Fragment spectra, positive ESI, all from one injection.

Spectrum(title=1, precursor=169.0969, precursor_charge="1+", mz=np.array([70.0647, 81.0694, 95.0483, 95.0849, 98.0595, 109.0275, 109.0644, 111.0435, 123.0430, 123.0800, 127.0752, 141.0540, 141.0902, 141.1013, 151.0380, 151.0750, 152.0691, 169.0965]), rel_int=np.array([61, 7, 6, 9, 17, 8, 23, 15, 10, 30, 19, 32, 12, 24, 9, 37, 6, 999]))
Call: Ion C8H13N2O2+, likely [M+H]+ of C8H12N2O2; structure open. (p = 0.85). Retention time: 81 s.
Structure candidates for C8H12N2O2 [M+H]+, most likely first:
Cyclo(-Ala-Pro), CC1N=C(O)C2CCCN2C1=O, p=0.47
not listed, p=0.53
Peaks:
169.0965 C8H13N2O2+ (precursor)
141.1013 C7H13N2O+ loss of CO
127.0752 C7H11O2+ loss of CH2N2
123.0430 C7H7O2+ loss of CH6N2
111.0435 C6H7O2+ loss of C2H6N2
109.0644 C7H9O+ loss of CH4N2O
109.0275 C6H5O2+ loss of C2H8N2
98.0595 C5H8NO+ loss of C3H5NO
95.0849 C7H11+ loss of CH2N2O2
95.0483 C6H7O+ loss of C2H6N2O
81.0694 C6H9+ loss of C2H4N2O2
70.0647 C4H8N+ loss of C4H5NO2

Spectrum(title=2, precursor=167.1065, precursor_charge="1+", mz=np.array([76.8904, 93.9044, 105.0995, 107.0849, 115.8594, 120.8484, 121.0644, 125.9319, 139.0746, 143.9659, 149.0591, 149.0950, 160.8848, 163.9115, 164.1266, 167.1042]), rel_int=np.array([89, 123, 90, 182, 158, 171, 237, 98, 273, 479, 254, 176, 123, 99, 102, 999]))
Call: Tentative composition C10H15O2+. Retention time: 34 s.

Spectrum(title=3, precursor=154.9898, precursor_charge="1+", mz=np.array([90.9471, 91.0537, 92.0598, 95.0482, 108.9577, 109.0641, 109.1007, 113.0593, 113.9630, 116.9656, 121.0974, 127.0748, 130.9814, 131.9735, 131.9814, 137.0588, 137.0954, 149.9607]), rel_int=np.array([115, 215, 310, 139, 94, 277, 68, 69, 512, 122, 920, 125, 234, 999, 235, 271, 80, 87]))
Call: Probably not a sample metabolite as such: iron adduct ion, FeC4H7N2O+. (p = 0.95). Retention time: 63 s.

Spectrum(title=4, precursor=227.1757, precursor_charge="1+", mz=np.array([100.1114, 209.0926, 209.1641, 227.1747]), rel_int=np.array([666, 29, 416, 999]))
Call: [M+H]+ of C12H22N2O2; best candidate, uncertain: 1,8-diazacyclotetradecane-2,7-dione, O=C1CCCCC(=O)NCCCCCCN1. (p = 0.62). Retention time: 65 s.
Structure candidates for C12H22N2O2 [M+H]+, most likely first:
1,8-diazacyclotetradecane-2,7-dione, O=C1CCCCC(=O)NCCCCCCN1, p=0.62
not listed, p=0.38
Peaks:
227.1747 C12H23N2O2+ (precursor)
209.1641 C12H21N2O+ loss of H2O
100.1114 C6H14N+

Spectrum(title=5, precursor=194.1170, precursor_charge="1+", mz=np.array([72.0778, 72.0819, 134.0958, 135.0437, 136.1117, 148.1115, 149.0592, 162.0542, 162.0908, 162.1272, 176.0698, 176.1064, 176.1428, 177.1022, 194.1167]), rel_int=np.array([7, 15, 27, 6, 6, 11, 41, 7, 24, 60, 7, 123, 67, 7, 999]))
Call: Ion C11H16NO2+, likely [M+H]+ of C11H15NO2; structure open. (p = 0.79). Retention time: 38 s.
Peaks:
194.1167 C11H16NO2+ (precursor)
176.1064 C11H14NO+ loss of H2O
162.0908 C10H12NO+ loss of CH4O
149.0592 C9H9O2+ loss of C2H7N
148.1115 C10H14N+ loss of CH2O2
136.1117 C9H14N+ loss of C2H2O2
135.0437 C8H7O2+ loss of C3H9N
134.0958 C9H12N+ loss of C2H4O2

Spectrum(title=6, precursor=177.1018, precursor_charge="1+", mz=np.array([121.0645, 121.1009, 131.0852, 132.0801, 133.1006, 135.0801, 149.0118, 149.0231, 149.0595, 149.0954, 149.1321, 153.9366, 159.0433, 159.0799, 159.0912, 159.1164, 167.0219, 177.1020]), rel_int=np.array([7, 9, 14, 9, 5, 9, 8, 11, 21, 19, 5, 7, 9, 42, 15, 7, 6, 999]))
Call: Tentative composition C10H13N2O+. Retention time: 52 s.

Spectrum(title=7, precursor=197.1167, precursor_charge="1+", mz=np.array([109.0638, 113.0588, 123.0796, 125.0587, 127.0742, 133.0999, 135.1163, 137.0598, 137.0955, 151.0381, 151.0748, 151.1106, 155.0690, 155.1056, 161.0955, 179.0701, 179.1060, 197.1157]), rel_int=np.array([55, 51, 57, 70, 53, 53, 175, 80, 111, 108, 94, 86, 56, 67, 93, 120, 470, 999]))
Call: [M+H]+ of C11H16O3; probably Loliolide, CC1(C)CC(O)CC2(C)OC(=O)C=C12 or a near isomer. Likely class: Benzofurans. (p = 0.81). Retention time: 48 s.
Structure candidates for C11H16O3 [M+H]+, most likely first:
Loliolide, CC1(C)CC(O)CC2(C)OC(=O)C=C12, p=0.42
not listed, p=0.58
Peaks:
197.1157 C11H17O3+ (precursor)
179.1060 C11H15O2+ loss of H2O
161.0955 C11H13O+ loss of 2 H2O
155.1056 C9H15O2+ loss of C2H2O
155.0690 C8H11O3+ loss of C3H6
151.1106 C10H15O+ loss of CH2O2
151.0748 C9H11O2+ loss of C2H6O
137.0955 C9H13O+ loss of C2H4O2
137.0598 C8H9O2+ loss of C3H8O
135.1163 C10H15+ loss of CH2O3
133.0999 C10H13+ loss of CH2O2 + H2O
127.0742 C7H11O2+ loss of C4H6O
125.0587 C7H9O2+ loss of C4H8O
123.0796 C8H11O+ loss of C3H6O2
113.0588 C6H9O2+ loss of C5H8O
109.0638 C7H9O+ loss of C4H8O2

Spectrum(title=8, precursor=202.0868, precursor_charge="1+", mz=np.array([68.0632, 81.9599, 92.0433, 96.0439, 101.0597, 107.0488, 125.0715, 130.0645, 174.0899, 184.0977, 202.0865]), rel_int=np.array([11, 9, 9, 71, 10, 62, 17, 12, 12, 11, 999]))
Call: Tentative composition C12H12NO2+. (p = 0.83). Retention time: 72 s.
Structure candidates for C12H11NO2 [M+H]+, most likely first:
1-[(4-hydroxyphenyl)methyl]pyrrole-2-carbaldehyde, O=Cc1cccn1Cc1ccc(O)cc1, p=0.10
4-(pyridin-3-yloxymethyl)phenol, Oc1ccc(COc2cccnc2)cc1, p=0.10
1-[(4-hydroxyphenyl)methyl]pyridin-4-one, O=c1ccn(Cc2ccc(O)cc2)cc1, p=0.03
not listed, p=0.77
Peaks:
202.0865 C12H12NO2+ (precursor)
174.0899 C11H12NO+ loss of CO
130.0645 C9H8N+ loss of C3H4O2
107.0488 C7H7O+ loss of C5H5NO
96.0439 C5H6NO+

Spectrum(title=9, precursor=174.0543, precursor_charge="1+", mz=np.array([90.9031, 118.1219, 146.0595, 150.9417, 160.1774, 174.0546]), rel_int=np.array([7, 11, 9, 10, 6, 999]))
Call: Tentative composition C10H8NO2+. Retention time: 67 s.

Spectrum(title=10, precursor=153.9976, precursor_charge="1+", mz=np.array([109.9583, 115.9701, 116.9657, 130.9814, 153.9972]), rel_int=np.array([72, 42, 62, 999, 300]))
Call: Reads as inorganic or metal-containing ion. (p = 0.80). Retention time: 47 s.

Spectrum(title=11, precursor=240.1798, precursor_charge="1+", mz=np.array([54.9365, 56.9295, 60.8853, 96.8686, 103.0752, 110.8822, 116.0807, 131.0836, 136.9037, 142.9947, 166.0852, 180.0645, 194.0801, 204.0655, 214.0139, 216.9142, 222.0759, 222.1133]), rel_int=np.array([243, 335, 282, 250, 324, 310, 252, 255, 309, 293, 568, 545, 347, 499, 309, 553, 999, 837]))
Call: The ion is C10H26NO5+. A better scan would help confirm this. Retention time: 56 s.

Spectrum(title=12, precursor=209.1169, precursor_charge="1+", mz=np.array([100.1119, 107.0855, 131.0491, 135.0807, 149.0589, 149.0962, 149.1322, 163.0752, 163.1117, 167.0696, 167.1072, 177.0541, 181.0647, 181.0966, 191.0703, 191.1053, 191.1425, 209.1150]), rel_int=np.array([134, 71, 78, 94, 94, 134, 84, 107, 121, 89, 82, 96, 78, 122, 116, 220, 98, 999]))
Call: Precursor loses H2O to 191.1053, CH2O2 to 163.1117, C2H6O to 163.0752, C2H4O2 to 149.0962. Fragments with one fitting formula: 163.1117 C11H15O+, 149.1322 C11H17+, 107.0855 C8H11+, 100.1119 C6H14N+. No confident formula. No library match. Retention time: 49 s.

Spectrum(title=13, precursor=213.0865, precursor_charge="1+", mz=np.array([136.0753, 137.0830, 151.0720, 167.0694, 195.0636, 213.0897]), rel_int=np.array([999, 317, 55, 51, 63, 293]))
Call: Fragments with one fitting formula: 136.0753 C8H10NO+. Tentative formulas, best first: C9H13N2O4+, score 0.79. If right, neutral C9H12N2O4, [M+H]+. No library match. Retention time: 76 s.

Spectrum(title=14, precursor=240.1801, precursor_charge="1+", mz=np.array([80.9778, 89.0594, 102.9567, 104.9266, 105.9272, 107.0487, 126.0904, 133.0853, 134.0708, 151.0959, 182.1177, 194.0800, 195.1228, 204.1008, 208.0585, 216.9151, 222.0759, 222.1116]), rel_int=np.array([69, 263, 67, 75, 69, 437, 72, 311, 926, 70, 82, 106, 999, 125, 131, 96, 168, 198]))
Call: The ion is C10H26NO5+. A better scan would help confirm this. Retention time: 79 s.

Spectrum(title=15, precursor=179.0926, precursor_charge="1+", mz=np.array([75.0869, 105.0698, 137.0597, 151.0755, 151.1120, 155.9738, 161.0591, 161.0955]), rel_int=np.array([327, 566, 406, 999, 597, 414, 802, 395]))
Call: Tentative composition C8H11N4O+. A better scan would help confirm this. Retention time: 34 s.

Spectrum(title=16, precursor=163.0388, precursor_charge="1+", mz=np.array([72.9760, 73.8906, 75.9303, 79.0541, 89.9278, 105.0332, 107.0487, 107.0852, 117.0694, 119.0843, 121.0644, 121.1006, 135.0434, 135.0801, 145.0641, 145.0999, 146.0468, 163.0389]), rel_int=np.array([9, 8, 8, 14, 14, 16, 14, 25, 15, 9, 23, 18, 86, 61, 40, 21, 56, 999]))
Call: Tentative composition C9H7O3+. Possibly formed in the source. Retention time: 31 s.

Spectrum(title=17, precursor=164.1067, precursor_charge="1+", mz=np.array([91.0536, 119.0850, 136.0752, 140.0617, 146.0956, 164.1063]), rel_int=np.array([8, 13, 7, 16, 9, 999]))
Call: Ion C10H14NO+, likely [M+H]+ of C10H13NO; structure open. (p = 0.87). Retention time: 57 s.
Structure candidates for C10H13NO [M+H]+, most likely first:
Formetorex, CC(Cc1ccccc1)NC=O, p=0.27
not listed, p=0.73
Peaks:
164.1063 C10H14NO+ (precursor)
146.0956 C10H12N+ loss of H2O
136.0752 C8H10NO+ loss of C2H4
119.0850 C9H11+ loss of CH3NO
91.0536 C7H7+ loss of C3H7NO

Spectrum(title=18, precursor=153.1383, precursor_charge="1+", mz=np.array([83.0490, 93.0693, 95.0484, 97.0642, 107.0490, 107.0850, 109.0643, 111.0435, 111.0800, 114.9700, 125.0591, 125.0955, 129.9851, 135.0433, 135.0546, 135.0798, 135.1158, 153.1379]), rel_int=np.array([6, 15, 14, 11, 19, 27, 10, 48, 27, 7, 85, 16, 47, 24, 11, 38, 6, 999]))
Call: Tentative composition C9H17N2+. This spectrum alone may not be enough to confirm it. Retention time: 57 s.

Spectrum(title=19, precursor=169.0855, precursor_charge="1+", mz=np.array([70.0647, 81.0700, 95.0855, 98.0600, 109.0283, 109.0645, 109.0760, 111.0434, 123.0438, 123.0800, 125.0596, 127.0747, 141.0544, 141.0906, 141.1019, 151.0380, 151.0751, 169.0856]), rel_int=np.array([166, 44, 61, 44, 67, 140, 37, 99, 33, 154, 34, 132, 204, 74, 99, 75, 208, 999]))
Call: Precursor loses H2O to 151.0751, C2H4 to 141.0544, CH2O2 to 123.0800, C2H4O2 to 109.0645. Fragments with one fitting formula: 151.0751 C9H11O2+, 141.0906 C8H13O2+, 141.0544 C7H9O3+, 127.0747 C7H11O2+, 125.0596 C7H9O2+, 123.0800 C8H11O+, 123.0438 C7H7O2+, 111.0434 C6H7O2+, 109.0760 C6H9N2+, 109.0645 C7H9O+, 109.0283 C6H5O2+, 98.0600 C5H8NO+, 95.0855 C7H11+, 81.0700 C6H9+. No confident formula. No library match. Retention time: 71 s.

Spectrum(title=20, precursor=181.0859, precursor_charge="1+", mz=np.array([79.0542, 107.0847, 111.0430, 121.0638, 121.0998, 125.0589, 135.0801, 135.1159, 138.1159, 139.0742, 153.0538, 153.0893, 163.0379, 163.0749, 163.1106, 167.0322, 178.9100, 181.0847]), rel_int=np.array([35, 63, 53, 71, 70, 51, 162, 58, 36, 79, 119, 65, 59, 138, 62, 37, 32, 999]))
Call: Ion C10H13O3+, likely [M+H]+ of C10H12O3; structure open. (p = 0.83). Retention time: 10 s.
Peaks:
181.0847 C10H13O3+ (precursor)
163.0749 C10H11O2+ loss of H2O
153.0538 C8H9O3+ loss of C2H4
139.0742 C8H11O2+ loss of C2H2O
135.0801 C9H11O+ loss of CH2O2
125.0589 C7H9O2+ loss of C3H4O
121.0638 C8H9O+ loss of C2H4O2
111.0430 C6H7O2+ loss of C4H6O
107.0847 C8H11+ loss of C2H2O3
79.0542 C6H7+

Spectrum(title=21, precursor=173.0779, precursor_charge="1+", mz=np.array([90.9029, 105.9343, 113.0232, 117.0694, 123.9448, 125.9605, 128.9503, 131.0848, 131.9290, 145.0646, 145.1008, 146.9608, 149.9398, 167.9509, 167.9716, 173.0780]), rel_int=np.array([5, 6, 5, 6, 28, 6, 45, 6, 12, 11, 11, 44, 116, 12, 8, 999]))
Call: Reads as inorganic or metal-containing ion. (p = 0.80). Retention time: 54 s.

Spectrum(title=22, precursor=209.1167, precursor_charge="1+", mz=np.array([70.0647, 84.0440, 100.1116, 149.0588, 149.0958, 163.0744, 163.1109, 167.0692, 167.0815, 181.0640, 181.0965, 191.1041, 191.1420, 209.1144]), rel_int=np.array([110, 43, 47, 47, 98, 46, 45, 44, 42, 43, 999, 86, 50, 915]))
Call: Fragments with one fitting formula: 149.0958 C10H13O+, 70.0647 C4H8N+. No confident formula. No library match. Retention time: 69 s.

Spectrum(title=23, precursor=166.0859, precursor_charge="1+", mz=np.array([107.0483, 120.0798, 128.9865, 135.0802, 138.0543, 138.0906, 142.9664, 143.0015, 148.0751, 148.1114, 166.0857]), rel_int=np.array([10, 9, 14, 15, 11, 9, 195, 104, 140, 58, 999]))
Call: Ion C9H12NO2+, likely [M+H]+ of C9H11NO2; structure open. Retention time: 52 s.

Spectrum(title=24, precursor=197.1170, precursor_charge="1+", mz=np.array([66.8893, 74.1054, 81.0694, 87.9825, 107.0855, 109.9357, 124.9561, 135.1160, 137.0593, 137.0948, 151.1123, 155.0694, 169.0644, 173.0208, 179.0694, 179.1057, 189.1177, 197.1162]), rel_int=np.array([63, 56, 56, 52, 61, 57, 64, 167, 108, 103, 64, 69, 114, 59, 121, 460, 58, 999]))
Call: Ion C11H17O3+, likely [M+H]+ of C11H16O3; structure open. (p = 0.81). Retention time: 18 s.
Structure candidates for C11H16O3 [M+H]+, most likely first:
Loliolide, CC1(C)CC(O)CC2(C)OC(=O)C=C12, p=0.39
2,10-dimethyl-1,5-dioxaspiro[5.5]undec-2-en-4-one, CC1=CC(=O)OC2(CCCC(C)C2)O1, p=0.07
CCCCCC1OCC2=C1C(=O)OC2 (in silico), p=0.03
not listed, p=0.51
Peaks:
197.1162 C11H17O3+ (precursor)
179.1057 C11H15O2+ loss of H2O
155.0694 C8H11O3+ loss of C3H6
137.0948 C9H13O+ loss of C2H4O2
137.0593 C8H9O2+ loss of C3H8O
135.1160 C10H15+ loss of CH2O3
107.0855 C8H11+ loss of C3H6O3
81.0694 C6H9+

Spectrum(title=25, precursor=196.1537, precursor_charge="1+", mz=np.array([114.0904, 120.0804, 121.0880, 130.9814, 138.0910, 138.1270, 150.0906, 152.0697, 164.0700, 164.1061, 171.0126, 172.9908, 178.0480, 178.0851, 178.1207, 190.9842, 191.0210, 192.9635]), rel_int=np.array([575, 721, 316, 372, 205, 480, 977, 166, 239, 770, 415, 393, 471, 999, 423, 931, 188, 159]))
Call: No confident formula. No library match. Retention time: 60 s.

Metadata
Source given for the study: environmental samples
Mass spectrometer: LTQ Orbitrap Elite
Sample: material: sea spray aerosol on filter
Dataset: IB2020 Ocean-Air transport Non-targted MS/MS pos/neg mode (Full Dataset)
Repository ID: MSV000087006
